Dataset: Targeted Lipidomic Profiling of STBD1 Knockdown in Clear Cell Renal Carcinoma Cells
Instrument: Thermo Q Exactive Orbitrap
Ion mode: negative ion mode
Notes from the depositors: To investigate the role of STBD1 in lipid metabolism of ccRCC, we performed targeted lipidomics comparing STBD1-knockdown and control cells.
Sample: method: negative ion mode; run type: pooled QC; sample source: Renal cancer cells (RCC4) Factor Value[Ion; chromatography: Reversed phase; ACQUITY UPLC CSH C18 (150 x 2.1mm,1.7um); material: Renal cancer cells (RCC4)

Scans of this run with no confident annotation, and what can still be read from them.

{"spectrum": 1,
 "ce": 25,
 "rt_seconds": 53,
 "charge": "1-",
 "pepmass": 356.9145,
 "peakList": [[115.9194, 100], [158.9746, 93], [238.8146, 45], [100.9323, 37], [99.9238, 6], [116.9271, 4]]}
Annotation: Likely inorganic or metal-containing ion.

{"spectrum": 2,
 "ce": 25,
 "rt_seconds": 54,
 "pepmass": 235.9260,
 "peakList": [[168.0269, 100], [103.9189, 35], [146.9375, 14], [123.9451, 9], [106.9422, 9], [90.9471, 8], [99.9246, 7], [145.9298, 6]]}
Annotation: Likely inorganic or metal-containing ion.

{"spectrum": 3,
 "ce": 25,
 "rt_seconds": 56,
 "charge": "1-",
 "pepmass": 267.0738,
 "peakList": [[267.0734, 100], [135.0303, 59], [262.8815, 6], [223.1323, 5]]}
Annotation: Tentatively Inosine, O=c1nc[nH]c2c1ncn2C1OC(CO)C(O)C1O or a related isomer (C10H12N4O5, [M-H]-).
Candidates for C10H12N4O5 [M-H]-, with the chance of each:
Inosine, O=c1nc[nH]c2c1ncn2C1OC(CO)C(O)C1O 0.34
Allopurinol riboside, OCC1OC(n2ncc3c(O)ncnc32)C(O)C1O 0.09
O=c1c2[nH]cnc2ncn1C1OC(CO)C(O)C1O 0.04
not listed 0.53

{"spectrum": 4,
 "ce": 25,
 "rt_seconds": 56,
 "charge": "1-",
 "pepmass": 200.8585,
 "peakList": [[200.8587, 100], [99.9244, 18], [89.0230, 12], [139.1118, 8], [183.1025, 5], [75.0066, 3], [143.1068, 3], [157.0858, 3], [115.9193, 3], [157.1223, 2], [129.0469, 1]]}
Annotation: Likely inorganic or metal-containing ion. This scan alone may not settle the call. The spectrum may be mixed.

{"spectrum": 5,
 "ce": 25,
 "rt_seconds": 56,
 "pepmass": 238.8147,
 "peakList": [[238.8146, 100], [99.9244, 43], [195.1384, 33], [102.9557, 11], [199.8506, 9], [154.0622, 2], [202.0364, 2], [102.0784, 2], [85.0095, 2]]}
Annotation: Likely inorganic or metal-containing ion. This scan alone may not settle the call.

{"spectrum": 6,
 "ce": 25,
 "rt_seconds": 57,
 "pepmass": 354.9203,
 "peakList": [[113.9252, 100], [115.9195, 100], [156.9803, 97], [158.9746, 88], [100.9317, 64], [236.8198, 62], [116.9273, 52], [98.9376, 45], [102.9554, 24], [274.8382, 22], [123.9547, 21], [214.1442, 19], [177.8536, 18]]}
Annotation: Likely inorganic or metal-containing ion.

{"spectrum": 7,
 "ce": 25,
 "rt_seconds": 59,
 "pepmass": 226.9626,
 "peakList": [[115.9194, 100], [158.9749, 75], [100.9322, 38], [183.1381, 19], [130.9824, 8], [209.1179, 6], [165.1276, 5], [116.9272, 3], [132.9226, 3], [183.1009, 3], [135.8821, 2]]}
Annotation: Likely inorganic or metal-containing ion.

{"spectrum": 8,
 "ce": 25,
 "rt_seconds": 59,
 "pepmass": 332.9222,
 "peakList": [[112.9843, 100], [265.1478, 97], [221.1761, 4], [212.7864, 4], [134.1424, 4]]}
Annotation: Likely inorganic or metal-containing ion. This scan alone may not settle the call.

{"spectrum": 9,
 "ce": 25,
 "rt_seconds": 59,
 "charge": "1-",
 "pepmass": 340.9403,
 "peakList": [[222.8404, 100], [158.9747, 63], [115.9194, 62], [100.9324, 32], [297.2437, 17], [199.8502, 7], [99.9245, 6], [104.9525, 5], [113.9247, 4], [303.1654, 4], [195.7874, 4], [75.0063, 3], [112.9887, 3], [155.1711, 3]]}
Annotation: Likely inorganic or metal-containing ion.

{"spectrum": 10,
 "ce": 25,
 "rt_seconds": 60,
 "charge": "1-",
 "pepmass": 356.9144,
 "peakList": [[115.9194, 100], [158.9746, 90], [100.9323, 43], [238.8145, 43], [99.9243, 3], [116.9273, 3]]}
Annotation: Likely inorganic or metal-containing ion.

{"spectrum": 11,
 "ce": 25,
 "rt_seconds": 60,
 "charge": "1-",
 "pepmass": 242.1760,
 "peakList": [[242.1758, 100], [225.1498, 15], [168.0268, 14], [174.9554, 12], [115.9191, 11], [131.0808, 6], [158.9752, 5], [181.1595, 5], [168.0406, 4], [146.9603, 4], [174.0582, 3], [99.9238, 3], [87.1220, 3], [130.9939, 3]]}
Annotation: C13H24NO3-; most likely C13H25NO3 as [M-H]-. No structure assigned.

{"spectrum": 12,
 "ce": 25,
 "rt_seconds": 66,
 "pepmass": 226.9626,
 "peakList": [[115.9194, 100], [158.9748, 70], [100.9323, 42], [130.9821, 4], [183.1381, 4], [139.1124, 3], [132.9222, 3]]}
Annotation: Likely inorganic or metal-containing ion.

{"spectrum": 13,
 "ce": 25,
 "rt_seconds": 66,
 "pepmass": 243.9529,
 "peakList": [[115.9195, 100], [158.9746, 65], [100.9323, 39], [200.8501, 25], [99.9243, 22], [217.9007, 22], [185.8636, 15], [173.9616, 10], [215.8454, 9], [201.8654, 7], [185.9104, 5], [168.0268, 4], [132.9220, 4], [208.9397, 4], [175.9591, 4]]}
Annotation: Likely inorganic or metal-containing ion.

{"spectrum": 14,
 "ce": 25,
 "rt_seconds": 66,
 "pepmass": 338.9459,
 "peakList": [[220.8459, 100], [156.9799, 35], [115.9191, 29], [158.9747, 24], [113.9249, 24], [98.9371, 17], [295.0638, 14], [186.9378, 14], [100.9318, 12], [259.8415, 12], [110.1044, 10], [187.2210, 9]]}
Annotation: Likely inorganic or metal-containing ion.

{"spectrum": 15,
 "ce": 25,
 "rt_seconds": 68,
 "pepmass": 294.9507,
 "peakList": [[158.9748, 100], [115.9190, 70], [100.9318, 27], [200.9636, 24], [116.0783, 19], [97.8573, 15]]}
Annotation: Likely inorganic or metal-containing ion.

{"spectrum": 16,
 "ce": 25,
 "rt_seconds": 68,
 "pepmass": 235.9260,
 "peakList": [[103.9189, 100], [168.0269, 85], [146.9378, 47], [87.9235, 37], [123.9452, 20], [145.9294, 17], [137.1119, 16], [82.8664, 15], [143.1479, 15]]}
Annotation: Likely inorganic or metal-containing ion.
